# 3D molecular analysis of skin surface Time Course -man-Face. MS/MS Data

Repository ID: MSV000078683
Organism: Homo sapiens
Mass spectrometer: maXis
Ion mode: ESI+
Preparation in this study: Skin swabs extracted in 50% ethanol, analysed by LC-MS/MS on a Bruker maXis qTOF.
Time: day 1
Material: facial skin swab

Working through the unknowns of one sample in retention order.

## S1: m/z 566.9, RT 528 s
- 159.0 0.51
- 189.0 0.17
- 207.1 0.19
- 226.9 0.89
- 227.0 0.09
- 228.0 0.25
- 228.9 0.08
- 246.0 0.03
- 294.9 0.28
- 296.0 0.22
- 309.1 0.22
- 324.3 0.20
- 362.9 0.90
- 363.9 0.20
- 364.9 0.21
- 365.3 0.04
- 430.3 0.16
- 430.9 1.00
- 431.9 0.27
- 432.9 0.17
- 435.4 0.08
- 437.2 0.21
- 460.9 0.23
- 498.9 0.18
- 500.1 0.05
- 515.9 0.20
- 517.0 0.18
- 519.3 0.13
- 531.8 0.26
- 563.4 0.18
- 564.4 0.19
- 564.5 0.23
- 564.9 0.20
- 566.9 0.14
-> Reads as inorganic or metal-containing ion. (p = 0.65)

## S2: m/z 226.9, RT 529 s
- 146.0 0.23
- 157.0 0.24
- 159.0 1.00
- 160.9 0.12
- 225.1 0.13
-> Reads as inorganic or metal-containing ion. (p = 0.65)

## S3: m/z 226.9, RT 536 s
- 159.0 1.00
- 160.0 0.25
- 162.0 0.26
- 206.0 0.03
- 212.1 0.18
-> Reads as inorganic or metal-containing ion. (p = 0.65)

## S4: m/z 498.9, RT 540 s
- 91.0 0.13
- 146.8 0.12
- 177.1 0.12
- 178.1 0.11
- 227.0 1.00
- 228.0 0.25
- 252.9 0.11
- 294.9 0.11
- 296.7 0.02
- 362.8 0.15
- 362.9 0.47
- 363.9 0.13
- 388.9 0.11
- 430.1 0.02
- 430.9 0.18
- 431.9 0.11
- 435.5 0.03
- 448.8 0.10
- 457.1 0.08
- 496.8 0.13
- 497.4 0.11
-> Reads as inorganic or metal-containing ion. (p = 0.65)

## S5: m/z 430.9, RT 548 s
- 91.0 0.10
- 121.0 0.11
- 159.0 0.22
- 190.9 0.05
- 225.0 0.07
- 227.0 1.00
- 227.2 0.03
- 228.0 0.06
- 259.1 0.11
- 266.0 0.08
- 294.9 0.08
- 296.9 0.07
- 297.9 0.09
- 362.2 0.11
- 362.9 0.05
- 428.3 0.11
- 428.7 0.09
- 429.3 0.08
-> Reads as inorganic or metal-containing ion. (p = 0.80)

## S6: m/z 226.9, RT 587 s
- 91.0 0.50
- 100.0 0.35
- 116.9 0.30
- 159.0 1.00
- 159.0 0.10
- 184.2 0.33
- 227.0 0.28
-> Reads as inorganic or metal-containing ion. (p = 0.65)

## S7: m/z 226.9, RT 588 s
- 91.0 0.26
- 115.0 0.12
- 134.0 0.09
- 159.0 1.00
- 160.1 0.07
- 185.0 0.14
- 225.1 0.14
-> Reads as inorganic or metal-containing ion. (p = 0.65)

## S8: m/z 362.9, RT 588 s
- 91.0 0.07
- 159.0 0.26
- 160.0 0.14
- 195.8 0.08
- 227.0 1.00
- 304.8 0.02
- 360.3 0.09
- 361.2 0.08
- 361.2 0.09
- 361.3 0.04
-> Reads as inorganic or metal-containing ion. (p = 0.80)

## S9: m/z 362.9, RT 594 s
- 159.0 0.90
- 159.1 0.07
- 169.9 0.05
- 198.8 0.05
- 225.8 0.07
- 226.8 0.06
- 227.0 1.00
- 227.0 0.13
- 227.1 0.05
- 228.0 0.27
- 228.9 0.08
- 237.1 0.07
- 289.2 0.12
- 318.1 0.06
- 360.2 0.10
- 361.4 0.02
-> Reads as inorganic or metal-containing ion. (p = 0.80)
